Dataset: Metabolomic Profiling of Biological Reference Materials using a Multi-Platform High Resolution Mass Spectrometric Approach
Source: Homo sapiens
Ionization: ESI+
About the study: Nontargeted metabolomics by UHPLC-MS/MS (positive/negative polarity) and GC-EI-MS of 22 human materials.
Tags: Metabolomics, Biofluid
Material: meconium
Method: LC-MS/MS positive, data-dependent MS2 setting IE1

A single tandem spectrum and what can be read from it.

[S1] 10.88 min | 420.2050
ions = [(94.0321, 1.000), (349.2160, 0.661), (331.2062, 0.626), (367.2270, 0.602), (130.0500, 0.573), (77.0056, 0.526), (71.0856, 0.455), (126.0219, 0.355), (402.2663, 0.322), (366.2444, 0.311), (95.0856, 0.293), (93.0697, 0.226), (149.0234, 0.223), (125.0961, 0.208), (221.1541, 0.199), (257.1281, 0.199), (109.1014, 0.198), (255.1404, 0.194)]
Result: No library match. No confident formula. By mass alone: 130.0500 C5H8NO3+, 125.0961 C8H13O+, 109.1014 C8H13+, 95.0856 C7H11+, 93.0697 C7H9+, 71.0856 C5H11+.
